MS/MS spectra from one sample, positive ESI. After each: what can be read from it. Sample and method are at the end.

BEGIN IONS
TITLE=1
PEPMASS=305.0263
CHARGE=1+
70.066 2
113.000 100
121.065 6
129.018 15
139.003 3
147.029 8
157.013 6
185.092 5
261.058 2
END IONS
Candidate ion formulas, none certain: C12H10NaO8+ (score 0.74, explains 76%). If right, neutral C12H10O8, [M+Na]+. If C12H10NaO8+: assigned ions: 157.013 C6H5O5+, 147.029 C5H7O5+, 129.018 C5H5O4+, 121.065 C8H9O+. Elutes at 5.5 min.

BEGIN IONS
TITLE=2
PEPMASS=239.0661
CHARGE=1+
87.044 3
106.029 19 C6H4NO+ (piece *C(=O)c1cccnc1)
107.061 2
108.044 4 C6H6NO+ (piece *C(=O)c1cccnc1)
123.055 3
124.039 5 C6H6NO2+
134.048 6
135.055 13 C7H7N2O+
149.071 100 C8H9N2O+ loss of C2H2O4
151.039 17 C8H7O3+ loss of C2H4N2O2
153.102 3
175.050 19 C9H7N2O2+ loss of CH2O2 + H2O
179.045 17 C8H7N2O3+ (piece *C(NC(=O)c1cccnc1)C(=O)O)
193.061 18 C9H9N2O3+ loss of CH2O2
195.076 4
221.056 3
222.113 4
239.066 99 C10H11N2O5+ precursor
END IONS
Likely 2-(pyridine-3-carbonylamino)butanedioic acid, O=C(O)CC(NC(=O)c1cccnc1)C(=O)O (C10H10N2O5, [M+H]+). Class: Carboxylic acids and derivatives. Elutes at 5.6 min.
Candidates for C10H10N2O5 [M+H]+, with the chance of each: 2-(pyridine-3-carbonylamino)butanedioic acid, O=C(O)CC(NC(=O)c1cccnc1)C(=O)O 71% | not listed 29%

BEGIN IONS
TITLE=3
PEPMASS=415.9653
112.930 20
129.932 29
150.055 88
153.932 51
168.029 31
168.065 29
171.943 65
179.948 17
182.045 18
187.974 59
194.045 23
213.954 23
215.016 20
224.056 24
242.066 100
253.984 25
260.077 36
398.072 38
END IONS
No annotation. Elutes at 6.0 min.

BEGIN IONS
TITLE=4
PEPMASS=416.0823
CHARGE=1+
84.045 14 C4H6NO+
85.029 11 C4H5O2+
96.044 11 C5H6NO+
140.034 10 C6H6NO3+
150.055 17 C8H8NO2+
154.050 14 C7H8NO3+
162.055 13 C9H8NO2+
166.050 12 C8H8NO3+
168.029 23 C7H6NO4+
178.050 12 C9H8NO3+
182.045 18 C8H8NO4+
194.045 18 C9H8NO4+
224.056 27 C10H10NO5+
242.066 100 C10H12NO6+
260.076 29 C10H14NO7+
338.050 10 C14H12NO9+ loss of C2H6O3
398.072 37 C16H16NO11+ loss of H2O
416.082 57 C16H18NO12+ precursor
END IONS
Tentative composition C16H18NO12+. Elutes at 6.2 min.

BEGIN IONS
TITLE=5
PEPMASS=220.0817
72.937 17
82.065 26 C5H8N+
84.044 50 C4H6NO+
90.948 19
107.950 11
110.060 28 C6H8NO+
125.961 18
128.071 58 C6H10NO2+ loss of C2H4O4
136.062 30
145.966 14
149.961 24
156.066 81 C7H10NO3+ loss of CH2O2 + H2O
163.977 13
165.992 12
167.972 11
174.076 100 C7H12NO4+ loss of CH2O2
191.972 18
220.081 17 C8H14NO6+ precursor
END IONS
C8H14NO6+; most likely C8H13NO6 as [M+H]+. No structure assigned. Class: Carboxylic acids and derivatives. A better scan would help confirm this. Elutes at 6.3 min.
Candidates for C8H13NO6 [M+H]+, with the chance of each: 2-(1-carboxyethylamino)pentanedioic acid, CC(NC(CCC(=O)O)C(=O)O)C(=O)O 34% | 2-(1-carboxypropylamino)butanedioic acid, CCC(NC(CC(=O)O)C(=O)O)C(=O)O 4% | not listed 62%

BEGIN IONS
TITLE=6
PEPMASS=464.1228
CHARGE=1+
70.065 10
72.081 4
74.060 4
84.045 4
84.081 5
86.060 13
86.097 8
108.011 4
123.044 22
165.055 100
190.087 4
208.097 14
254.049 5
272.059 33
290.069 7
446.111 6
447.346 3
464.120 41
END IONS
Small ions: 123.044 C7H7O2+, 86.097 C5H12N+, 86.060 C4H8NO+, 70.065 C4H8N+. Candidate ion formulas, none certain: C18H26NO11S+ (score 0.13, explains 94%). Elutes at 7.3 min.

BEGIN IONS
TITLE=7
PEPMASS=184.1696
70.065 2 C4H8N+
72.081 19 C4H10N+
83.060 2
84.081 2 C5H10N+
86.096 10 C5H12N+ loss of C6H10O
109.101 5 C8H13+ loss of C3H9NO
110.024 2
110.071 32
122.060 2
124.039 4
126.128 2 C8H16N+ loss of C3H6O
127.112 23 C8H15O+ loss of C3H7N
136.062 4
138.055 7
142.050 2
156.077 2
166.049 3
184.170 100 C11H22NO+ precursor
END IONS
C11H22NO+; most likely C11H21NO as [M+H]+. No structure assigned. Elutes at 7.4 min.

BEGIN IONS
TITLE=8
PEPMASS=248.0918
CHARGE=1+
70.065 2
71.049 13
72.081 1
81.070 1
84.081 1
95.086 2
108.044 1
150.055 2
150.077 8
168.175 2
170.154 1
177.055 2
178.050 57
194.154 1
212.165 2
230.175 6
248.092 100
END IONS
Candidate ion formulas, none certain: C13H14NO4+ (score 0.60, explains 68%). If right, neutral C13H13NO4, [M+H]+. If C13H14NO4+: fragments: 178.050 C9H8NO3+, 71.049 C4H7O+. Elutes at 7.5 min.

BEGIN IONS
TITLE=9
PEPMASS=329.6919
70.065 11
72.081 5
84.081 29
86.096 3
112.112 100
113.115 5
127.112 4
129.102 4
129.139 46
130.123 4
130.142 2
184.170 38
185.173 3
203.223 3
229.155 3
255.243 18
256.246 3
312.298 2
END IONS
Small ions: 129.139 C7H17N2+, 112.112 C7H14N+, 84.081 C5H10N+, 72.081 C4H10N+, 70.065 C4H8N+. Elutes at 7.5 min.

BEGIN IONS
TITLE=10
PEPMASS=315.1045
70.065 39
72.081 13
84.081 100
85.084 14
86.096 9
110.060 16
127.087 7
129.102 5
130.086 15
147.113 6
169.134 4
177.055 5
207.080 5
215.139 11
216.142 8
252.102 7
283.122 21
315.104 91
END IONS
Small ions: 147.113 C6H15N2O2+, 130.086 C6H12NO2+, 127.087 C6H11N2O+, 110.060 C6H8NO+, 86.096 C5H12N+, 84.081 C5H10N+, 72.081 C4H10N+, 70.065 C4H8N+. Candidate ion formulas, none certain: C10H15N6O6+ (score 0.18, explains 62%). Elutes at 7.5 min.

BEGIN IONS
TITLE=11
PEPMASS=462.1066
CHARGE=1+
70.065 11 C4H8N+
72.081 11 C4H10N+
84.081 21 C5H10N+
86.096 10 C5H12N+
98.096 6 C6H12N+
105.996 7 C2H4NO2S+
110.027 20 C2H8NO2S+
112.112 20 C7H14N+
129.139 8
163.039 100 C9H7O3+
164.071 7 C9H10NO2+
165.055 6 C9H9O3+
184.170 8
228.033 56 C9H10NO4S+
270.043 26 C11H12NO5S+
288.053 8 C11H14NO6S+
444.095 11 C18H22NO10S+ loss of H2O
462.106 24 C18H24NO11S+ precursor
END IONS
C18H24NO11S+; most likely C18H23NO11S as [M+H]+. No structure assigned. Elutes at 7.5 min.

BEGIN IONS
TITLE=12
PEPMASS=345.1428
70.065 16 C4H8N+
72.081 37 C4H10N+
84.044 6 C4H6NO+
84.081 25 C5H10N+
86.096 15 C5H12N+
112.112 15 C7H14N+
129.102 5 C6H13N2O+
129.139 5 C7H17N2+
196.170 5
199.037 7 C10H8NaO3+
214.119 8
270.253 5
284.126 5 C15H19NNaO3+ loss of CH3NO2
300.120 83 C15H19NNaO4+ loss of CH3NO
324.157 11
326.280 11
327.284 9
345.141 100 C16H22N2NaO5+ precursor
END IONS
Tentative composition C16H22N2NaO5+. This ion alone may not settle the call. Elutes at 7.8 min.

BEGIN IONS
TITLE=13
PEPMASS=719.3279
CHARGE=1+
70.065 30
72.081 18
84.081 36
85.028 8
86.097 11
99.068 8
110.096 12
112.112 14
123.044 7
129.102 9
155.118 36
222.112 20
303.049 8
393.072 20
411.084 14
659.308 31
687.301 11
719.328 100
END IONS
Losses from the precursor: CH4O to 687.301, C2H4O2 to 659.308. Small ions: 155.118 C8H15N2O+, 129.102 C6H13N2O+, 123.044 C7H7O2+, 112.112 C7H14N+, 110.096 C7H12N+, 86.097 C5H12N+, 85.028 C4H5O2+, 84.081 C5H10N+, 72.081 C4H10N+, 70.065 C4H8N+. Candidate ion formulas, none certain: C39H51N4O5S2+ (score 0.19, explains 100%). Elutes at 7.9 min.

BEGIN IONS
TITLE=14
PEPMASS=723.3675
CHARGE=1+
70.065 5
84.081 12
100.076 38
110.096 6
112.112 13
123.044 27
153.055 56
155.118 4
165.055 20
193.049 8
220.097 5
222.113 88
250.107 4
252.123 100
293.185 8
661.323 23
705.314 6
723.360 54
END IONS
Small ions: 153.055 C8H9O3+, 123.044 C7H7O2+, 112.112 C7H14N+, 110.096 C7H12N+, 100.076 C5H10NO+, 84.081 C5H10N+. Elutes at 8.1 min.

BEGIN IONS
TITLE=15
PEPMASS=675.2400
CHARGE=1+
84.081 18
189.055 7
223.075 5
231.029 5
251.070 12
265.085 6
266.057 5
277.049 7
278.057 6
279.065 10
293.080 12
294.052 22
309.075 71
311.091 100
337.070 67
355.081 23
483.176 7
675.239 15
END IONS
Small ions: 84.081 C5H10N+. Candidate ion formulas, none certain: C32H39N2O14+ (score 0.26, explains 100%). Elutes at 8.1 min.

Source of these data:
Organism or sample type: Solanum lycopersicum
Acquired on: Q Exactive
Sample metadata: method: Scherzo column, positive ESI, Q Exactive; material: Leaves; extract: methanol-water (1:1)
Dataset: Tomato Endophyte Positive Mode
MassIVE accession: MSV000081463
